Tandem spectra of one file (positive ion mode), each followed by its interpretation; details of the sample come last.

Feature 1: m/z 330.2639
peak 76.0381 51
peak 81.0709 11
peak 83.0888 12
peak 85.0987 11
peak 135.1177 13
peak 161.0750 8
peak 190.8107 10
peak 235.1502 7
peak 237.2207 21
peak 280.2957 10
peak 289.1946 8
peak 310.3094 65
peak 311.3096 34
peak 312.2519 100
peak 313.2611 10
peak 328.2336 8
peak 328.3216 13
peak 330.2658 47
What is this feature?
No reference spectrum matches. Formula: undetermined. Losses from the precursor: H2O to 312.2519. Observed at 471 s.

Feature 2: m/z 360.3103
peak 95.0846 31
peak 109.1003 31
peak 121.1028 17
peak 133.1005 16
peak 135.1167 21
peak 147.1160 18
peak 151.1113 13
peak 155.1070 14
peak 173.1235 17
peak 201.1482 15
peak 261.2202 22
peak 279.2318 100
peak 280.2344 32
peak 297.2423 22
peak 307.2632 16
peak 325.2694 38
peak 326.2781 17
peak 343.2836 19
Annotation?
Likely formula C20H38O4 ([M+NH4]+, ion C20H42NO4+). Observed at 471 s.

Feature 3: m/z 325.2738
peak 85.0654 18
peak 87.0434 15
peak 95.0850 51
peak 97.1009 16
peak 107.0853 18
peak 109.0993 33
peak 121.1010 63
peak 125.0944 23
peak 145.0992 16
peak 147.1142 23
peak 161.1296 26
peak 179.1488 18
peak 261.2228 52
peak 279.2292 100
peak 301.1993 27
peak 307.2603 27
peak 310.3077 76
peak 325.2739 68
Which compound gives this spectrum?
Tentative composition C20H37O3+. Observed at 471 s.

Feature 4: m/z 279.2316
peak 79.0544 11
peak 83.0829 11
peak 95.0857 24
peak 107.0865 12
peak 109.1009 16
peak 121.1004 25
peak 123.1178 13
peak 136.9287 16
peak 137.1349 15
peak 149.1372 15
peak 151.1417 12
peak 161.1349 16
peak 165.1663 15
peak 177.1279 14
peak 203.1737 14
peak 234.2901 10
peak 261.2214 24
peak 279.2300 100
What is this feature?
The ion is C18H31O2+. Observed at 472 s.

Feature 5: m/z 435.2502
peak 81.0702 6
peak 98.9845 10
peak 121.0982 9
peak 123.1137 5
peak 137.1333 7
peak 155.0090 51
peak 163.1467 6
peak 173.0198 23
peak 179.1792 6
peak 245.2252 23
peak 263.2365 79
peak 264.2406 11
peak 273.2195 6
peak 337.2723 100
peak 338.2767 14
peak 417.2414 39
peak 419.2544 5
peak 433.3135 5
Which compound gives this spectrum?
Tentatively the lipid LPA 18:2 (C21H39O7P, [M+H]+). Observed at 473 s.
Assigned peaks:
  81.0702 C6H9+
  98.9845 H4O4P+
  155.0090 C3H8O5P+
  163.1467 C12H19+
  173.0198 C3H10O6P+
  179.1792 C13H23+
  245.2252 C18H29+
  263.2365 C18H31O+
  273.2195 C19H29O+
  337.2723 C21H37O3+

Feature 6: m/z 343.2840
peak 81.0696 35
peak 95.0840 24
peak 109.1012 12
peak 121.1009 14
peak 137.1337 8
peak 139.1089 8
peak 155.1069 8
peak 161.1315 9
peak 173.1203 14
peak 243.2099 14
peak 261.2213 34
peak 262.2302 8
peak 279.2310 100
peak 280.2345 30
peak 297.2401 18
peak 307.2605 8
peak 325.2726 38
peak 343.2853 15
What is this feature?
Likely formula C20H38O4 ([M+H]+, ion C20H39O4+). Likely class: Fatty Acyls. Observed at 474 s.
Assigned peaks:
  81.0696 C6H9+
  109.1012 C8H13+
  121.1009 C9H13+
  155.1069 C9H15O2+
  161.1315 C12H17+
  243.2099 C18H27+
  279.2310 C18H31O2+
  297.2401 C18H33O3+
  325.2726 C20H37O3+
  343.2853 C20H39O4+ precursor

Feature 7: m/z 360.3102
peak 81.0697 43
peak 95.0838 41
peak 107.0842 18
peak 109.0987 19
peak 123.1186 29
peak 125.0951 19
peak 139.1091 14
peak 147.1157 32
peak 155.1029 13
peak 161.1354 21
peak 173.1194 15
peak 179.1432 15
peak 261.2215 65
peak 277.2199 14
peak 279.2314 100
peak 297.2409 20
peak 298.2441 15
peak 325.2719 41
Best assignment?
The ion is C20H42NO4+. Another ion of the same compound would help confirm this. Observed at 474 s.

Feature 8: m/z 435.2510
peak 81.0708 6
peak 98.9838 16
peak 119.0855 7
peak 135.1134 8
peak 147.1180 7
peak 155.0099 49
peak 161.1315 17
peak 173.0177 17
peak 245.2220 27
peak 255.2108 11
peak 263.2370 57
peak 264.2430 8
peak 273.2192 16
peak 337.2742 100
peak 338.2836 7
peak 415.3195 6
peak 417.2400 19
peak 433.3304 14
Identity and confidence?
Tentative composition C21H40O7P+. A better scan would help confirm this. Observed at 475 s.

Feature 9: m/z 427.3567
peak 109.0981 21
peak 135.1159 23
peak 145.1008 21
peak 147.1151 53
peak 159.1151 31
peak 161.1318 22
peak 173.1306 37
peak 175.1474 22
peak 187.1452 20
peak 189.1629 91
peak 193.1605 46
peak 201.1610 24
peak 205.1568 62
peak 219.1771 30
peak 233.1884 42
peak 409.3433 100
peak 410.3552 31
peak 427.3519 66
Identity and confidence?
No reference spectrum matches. Formula: undetermined. Fragments with one fitting formula: 161.1318 C12H17+, 145.1008 C11H13+, 135.1159 C10H15+. Observed at 475 s.

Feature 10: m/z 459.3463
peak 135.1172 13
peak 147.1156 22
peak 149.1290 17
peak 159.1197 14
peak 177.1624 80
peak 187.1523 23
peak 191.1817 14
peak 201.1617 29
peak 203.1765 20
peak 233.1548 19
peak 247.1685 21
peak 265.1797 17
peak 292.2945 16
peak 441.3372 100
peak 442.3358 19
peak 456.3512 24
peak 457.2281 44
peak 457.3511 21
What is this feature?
The ion is C29H47O4+. Another ion of the same compound would help confirm this. Observed at 476 s.

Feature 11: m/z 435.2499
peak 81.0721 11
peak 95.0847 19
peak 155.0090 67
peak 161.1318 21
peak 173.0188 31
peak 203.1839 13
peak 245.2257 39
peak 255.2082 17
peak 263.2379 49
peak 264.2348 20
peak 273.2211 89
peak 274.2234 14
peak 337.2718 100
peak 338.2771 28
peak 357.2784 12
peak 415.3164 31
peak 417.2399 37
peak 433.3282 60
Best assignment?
Tentative composition C21H40O7P+. A better scan would help confirm this. Observed at 477 s.

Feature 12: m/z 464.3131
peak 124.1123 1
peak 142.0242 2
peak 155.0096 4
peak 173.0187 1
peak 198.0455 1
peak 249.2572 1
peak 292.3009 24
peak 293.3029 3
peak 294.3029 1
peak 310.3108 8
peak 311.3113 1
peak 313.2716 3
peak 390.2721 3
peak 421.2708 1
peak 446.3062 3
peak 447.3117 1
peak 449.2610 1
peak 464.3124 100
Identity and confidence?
The ion is C23H47NO6P+. A better scan would help confirm this. Observed at 477 s.

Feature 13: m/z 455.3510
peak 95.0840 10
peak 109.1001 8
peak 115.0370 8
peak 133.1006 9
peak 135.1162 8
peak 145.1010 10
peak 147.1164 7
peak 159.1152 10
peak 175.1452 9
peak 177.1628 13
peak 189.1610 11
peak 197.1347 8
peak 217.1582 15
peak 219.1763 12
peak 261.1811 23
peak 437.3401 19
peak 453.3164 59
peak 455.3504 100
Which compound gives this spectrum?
The ion is C30H47O3+. A better scan would help confirm this. Observed at 477 s.

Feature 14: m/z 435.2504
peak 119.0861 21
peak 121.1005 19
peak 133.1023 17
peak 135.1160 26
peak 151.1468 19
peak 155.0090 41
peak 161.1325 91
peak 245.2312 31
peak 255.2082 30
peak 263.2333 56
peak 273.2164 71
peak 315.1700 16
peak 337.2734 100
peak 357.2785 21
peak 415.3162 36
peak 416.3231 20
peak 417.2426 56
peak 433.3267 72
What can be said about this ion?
Likely the lipid LPA 18:2 (C21H39O7P, [M+H]+). Observed at 477 s.

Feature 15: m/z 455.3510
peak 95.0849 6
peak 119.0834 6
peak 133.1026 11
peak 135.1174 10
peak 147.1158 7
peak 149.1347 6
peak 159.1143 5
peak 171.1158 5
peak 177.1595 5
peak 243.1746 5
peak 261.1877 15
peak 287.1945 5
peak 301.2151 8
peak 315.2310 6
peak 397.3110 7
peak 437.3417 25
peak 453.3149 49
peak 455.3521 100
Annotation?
The ion is C30H47O3+. A better scan would help confirm this. Observed at 478 s.

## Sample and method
Sample origin: Mus musculus
Instrument: maXis
Health: autism spectrum disorder model
Project: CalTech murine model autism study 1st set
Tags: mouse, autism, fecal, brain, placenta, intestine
